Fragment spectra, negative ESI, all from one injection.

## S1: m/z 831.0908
117.0347 : 86 C8H5O-, 125.0246 : 105 C6H5O3-, 145.0296 : 209 C9H5O2-, 147.0455 : 104 C9H7O2-, 157.0301 : 116, 161.0245 : 129 C9H5O3-, 163.0037 : 85, 163.0402 : 135 C9H7O3-
171.0090 : 100, 173.0247 : 230, 175.0404 : 92 C10H7O3-, 185.0245 : 90, 189.0191 : 154, 191.0351 : 220 C10H7O4-, 199.0042 : 132, 201.0191 : 239
203.0354 : 199 C11H7O4-, 217.0137 : 235, 219.0300 : 96 C11H7O5-, 226.9989 : 314, 229.0144 : 325, 231.0300 : 283 C12H7O5-, 242.9935 : 95, 245.0096 : 292
247.0248 : 351 C12H7O6-, 249.0412 : 217 C12H9O6-, 257.0088 : 157, 270.9888 : 235, 273.0044 : 633, 275.0201 : 627 C13H7O7-, 298.9832 : 606, 299.9907 : 200
300.9991 : 1000, 302.0032 : 95, 745.0292 : 120, 763.0400 : 87
Interpretation: Likely formula C35H28O24 ([M-H]-, ion C35H27O24-). Class: Tannins. (p = 0.87). Collision energy 27.5.

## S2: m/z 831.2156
117.0346 : 45 C8H5O-, 145.0298 : 112 C9H5O2-, 243.0295 : 54 C13H7O5-, 255.0310 : 156, 271.0252 : 380, 272.0294 : 43, 299.0205 : 75, 300.0277 : 1000 C15H8O7-•
301.0325 : 90, 315.0515 : 765 C16H11O7-, 316.0539 : 81, 477.1058 : 98 C22H21O12-, 801.2025 : 49 C41H37O17-, 813.1985 : 65, 831.2043 : 88
Interpretation: Ion formula probably C42H39O18-. (p = 0.58). Collision energy 27.5.

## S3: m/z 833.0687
69.0750 : 60, 125.0246 : 101 C6H5O3-, 137.0244 : 78 C7H5O3-, 145.0298 : 102 C9H5O2-, 147.0454 : 81 C9H7O2-, 159.0454 : 66 C10H7O2-, 161.0249 : 87 C9H5O3-, 163.0039 : 147
163.0404 : 100 C9H7O3-, 173.0248 : 95, 175.0401 : 84 C10H7O3-, 177.0196 : 70 C9H5O4-, 185.0242 : 61, 189.0195 : 105, 191.0354 : 193 C10H7O4-, 201.0195 : 94
203.0349 : 139 C11H7O4-, 217.0142 : 102, 219.0301 : 80 C11H7O5-, 229.0146 : 165, 231.0302 : 107 C12H7O5-, 235.0257 : 76 C11H7O6-, 237.0042 : 61, 245.0094 : 168
247.0255 : 137 C12H7O6-, 249.0411 : 154 C12H9O6-, 257.0094 : 157, 258.0151 : 62, 261.0041 : 71, 270.9887 : 56, 273.0045 : 160, 275.0199 : 772 C13H7O7-
276.0231 : 75, 293.0304 : 127 C13H9O8-, 300.9992 : 1000, 302.0025 : 114
Interpretation: Ion formula probably C34H25O25-. (p = 0.62). Collision energy 27.5.

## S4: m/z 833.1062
125.0249 : 53 C6H5O3-, 137.0246 : 47 C7H5O3-, 145.0294 : 41 C9H5O2-, 159.0454 : 50 C10H7O2-, 163.0037 : 64, 173.0244 : 44, 175.0402 : 45 C10H7O3-, 185.0243 : 68
191.0354 : 58 C10H7O4-, 201.0193 : 71, 203.0351 : 123 C11H7O4-, 229.0144 : 161, 231.0300 : 125 C12H7O5-, 245.0079 : 60, 247.0252 : 54 C12H7O6-, 249.0405 : 196 C12H9O6-
257.0092 : 200, 258.0162 : 62, 273.0058 : 48, 275.0199 : 758 C13H7O7-, 276.0227 : 93, 293.0309 : 67 C13H9O8-, 300.9991 : 1000, 302.0022 : 100
463.0522 : 90 C20H15O13-, 783.0715 : 89 C34H23O22-
Interpretation: Likely formula C35H30O24 ([M-H]-, ion C35H29O24-). Class: Tannins. (p = 0.84). Collision energy 27.5.

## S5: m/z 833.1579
151.0037 : 56, 243.0302 : 107 C13H7O5-, 255.0304 : 267, 271.0250 : 544, 272.0299 : 54, 300.0277 : 1000 C15H8O7-•, 301.0335 : 223, 315.0512 : 91 C16H11O7-
475.0916 : 44, 517.0992 : 848 C24H21O13-, 518.1016 : 152
Interpretation: Ion formula probably C40H33O20-. (p = 0.83). Collision energy 27.5.

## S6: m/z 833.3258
116.9288 : 57, 239.1195 : 118 C15H15N2O-, 241.0984 : 727 C14H13N2O2-, 242.1018 : 59, 256.1219 : 395 C15H16N2O2-•, 300.1122 : 81, 315.1353 : 1000 C17H19N2O4-, 316.1387 : 89
517.1819 : 133 C22H31NO13-•
Interpretation: Ion formula probably C42H49N4O14-. (p = 0.73). Collision energy 27.5.

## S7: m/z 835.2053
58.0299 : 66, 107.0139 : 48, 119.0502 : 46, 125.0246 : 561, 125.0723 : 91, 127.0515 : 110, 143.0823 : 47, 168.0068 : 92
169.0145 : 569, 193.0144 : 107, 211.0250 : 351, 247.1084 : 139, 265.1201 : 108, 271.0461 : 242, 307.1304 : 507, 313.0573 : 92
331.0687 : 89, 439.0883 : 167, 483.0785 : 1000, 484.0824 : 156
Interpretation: By mass alone: 127.0515 C5H7N2O2-, 125.0723 C6H9N2O-, 125.0246 C6H5O3-, 58.0299 C2H4NO-. Collision energy 27.5.

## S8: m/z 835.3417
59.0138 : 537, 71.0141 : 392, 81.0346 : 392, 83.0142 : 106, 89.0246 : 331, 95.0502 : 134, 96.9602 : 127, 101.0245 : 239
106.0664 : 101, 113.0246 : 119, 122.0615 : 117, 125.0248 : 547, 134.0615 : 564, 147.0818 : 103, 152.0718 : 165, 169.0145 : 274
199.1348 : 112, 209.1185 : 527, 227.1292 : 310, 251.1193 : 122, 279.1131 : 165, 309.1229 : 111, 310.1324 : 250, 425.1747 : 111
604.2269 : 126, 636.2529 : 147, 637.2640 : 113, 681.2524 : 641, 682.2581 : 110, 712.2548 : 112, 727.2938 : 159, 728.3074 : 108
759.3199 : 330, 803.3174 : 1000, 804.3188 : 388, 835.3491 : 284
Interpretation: Neutral losses: CH4O to 803.3174. By mass alone: 152.0718 C8H10NO2-, 125.0248 C6H5O3-, 122.0615 C7H8NO-, 113.0246 C5H5O3-, 106.0664 C7H8N-, 101.0245 C4H5O3-, 95.0502 C6H7O-, 89.0246 C3H5O3-, 83.0142 C4H3O2-, 81.0346 C5H5O-, 71.0141 C3H3O2-, 59.0138 C2H3O2-. Possible markers: 89.0246 (lactate). Collision energy 27.5.

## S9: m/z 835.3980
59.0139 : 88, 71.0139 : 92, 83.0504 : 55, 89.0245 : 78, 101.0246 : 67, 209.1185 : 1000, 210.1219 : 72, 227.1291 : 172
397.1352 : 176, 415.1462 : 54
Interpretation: By mass alone: 101.0246 C4H5O3-, 89.0245 C3H5O3-, 83.0504 C5H7O-, 71.0139 C3H3O2-, 59.0139 C2H3O2-. Collision energy 27.5.

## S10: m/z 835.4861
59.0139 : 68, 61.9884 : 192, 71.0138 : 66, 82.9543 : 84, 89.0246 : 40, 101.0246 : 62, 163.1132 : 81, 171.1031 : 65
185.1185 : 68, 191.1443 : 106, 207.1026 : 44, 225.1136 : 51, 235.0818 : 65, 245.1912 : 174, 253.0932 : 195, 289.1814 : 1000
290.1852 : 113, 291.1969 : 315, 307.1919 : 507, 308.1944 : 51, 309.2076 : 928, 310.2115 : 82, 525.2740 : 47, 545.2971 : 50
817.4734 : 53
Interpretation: By mass alone: 171.1031 C9H15O3-, 163.1132 C11H15O-, 101.0246 C4H5O3-, 71.0138 C3H3O2-, 59.0139 C2H3O2-. Collision energy 27.5.

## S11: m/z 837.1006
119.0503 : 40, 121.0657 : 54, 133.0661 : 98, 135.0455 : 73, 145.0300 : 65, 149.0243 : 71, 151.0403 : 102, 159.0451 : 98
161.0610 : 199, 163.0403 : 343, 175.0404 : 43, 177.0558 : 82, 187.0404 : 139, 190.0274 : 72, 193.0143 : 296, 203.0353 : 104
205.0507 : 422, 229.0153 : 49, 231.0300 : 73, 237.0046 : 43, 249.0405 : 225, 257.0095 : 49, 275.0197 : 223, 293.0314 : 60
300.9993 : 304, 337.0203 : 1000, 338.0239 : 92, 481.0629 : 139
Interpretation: By mass alone: 149.0243 C8H5O3-, 121.0657 C8H9O-. Collision energy 27.5.

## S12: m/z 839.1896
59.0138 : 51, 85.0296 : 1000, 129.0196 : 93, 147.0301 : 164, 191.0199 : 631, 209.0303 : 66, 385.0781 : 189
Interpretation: By mass alone: 147.0301 C5H7O5-, 129.0196 C5H5O4-, 85.0296 C4H5O2-, 59.0138 C2H3O2-. Collision energy 27.5.

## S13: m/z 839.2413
61.9884 : 1000, 117.0348 : 251 C8H5O-, 119.0504 : 87 C8H7O-, 132.0219 : 93, 134.0376 : 108 C8H6O2-•, 145.0297 : 579 C9H5O2-, 160.0168 : 292, 163.0403 : 50 C9H7O3-
175.0402 : 308 C10H7O3-, 193.0508 : 86 C10H9O4-, 663.1933 : 53 C31H35O16-, 693.2034 : 49 C32H37O17-, 839.2404 : 63 C41H43O19- precursor
Interpretation: Composition C41H43O19-; not identified further. Class: Cinnamic acids and derivatives. (p = 1.00). Collision energy 27.5.

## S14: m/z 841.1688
68.9802 : 47, 68.9835 : 234, 107.0139 : 51, 115.0768 : 76 C6H11O2-, 125.0246 : 684 C6H5O3-, 129.0562 : 66 C6H9O3-, 169.0144 : 1000 C7H5O5-, 170.0179 : 40
205.0717 : 57 C8H13O6-, 211.0248 : 92 C9H7O6-, 271.0461 : 50 C11H11O8-, 295.0464 : 46 C13H11O8-, 313.0565 : 124 C13H13O9-, 465.0674 : 201 C20H17O13-, 635.0895 : 699 C27H23O18-, 636.0911 : 154
Interpretation: Ion formula probably C35H37O24-. (p = 0.82). Collision energy 27.5.

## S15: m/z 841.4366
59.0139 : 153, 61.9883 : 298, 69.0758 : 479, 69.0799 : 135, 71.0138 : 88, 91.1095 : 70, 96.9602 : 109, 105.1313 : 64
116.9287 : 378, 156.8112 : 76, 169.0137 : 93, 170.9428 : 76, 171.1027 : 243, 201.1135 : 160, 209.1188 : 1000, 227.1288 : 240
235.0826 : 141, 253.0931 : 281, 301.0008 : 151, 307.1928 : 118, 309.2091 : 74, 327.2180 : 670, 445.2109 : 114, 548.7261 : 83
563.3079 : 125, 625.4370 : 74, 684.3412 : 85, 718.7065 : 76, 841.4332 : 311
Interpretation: By mass alone: 171.1027 C9H15O3-, 71.0138 C3H3O2-, 59.0139 C2H3O2-. Collision energy 27.5.

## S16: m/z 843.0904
117.0346 : 139 C8H5O-, 145.0302 : 268 C9H5O2-, 147.0091 : 115, 147.0455 : 115 C9H7O2-, 161.0241 : 265 C9H5O3-, 163.0403 : 164 C9H7O3-, 173.0244 : 226, 175.0401 : 116 C10H7O3-
177.0194 : 169 C9H5O4-, 187.0039 : 247, 189.0193 : 291, 191.0347 : 202 C10H7O4-, 199.0039 : 177, 201.0193 : 236, 214.9990 : 402, 216.0059 : 174
217.0144 : 408, 226.9989 : 225, 229.0146 : 338, 231.0299 : 189 C12H7O5-, 242.9936 : 293, 245.0089 : 751, 247.0248 : 346 C12H7O6-, 261.0028 : 161
263.0198 : 133 C12H7O7-, 270.9886 : 903, 273.0043 : 1000, 275.0190 : 270, 286.9831 : 209, 291.0150 : 496 C13H7O8-, 298.9839 : 980, 299.9893 : 287
300.9989 : 573, 303.0159 : 272, 316.9948 : 138, 793.0503 : 153
Interpretation: Likely formula C36H28O24 ([M-H]-, ion C36H27O24-). Class: Tannins. (p = 0.85). Collision energy 27.5.

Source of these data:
Study organism: Persicaria chinensis
MS platform: Q Exactive
Dataset: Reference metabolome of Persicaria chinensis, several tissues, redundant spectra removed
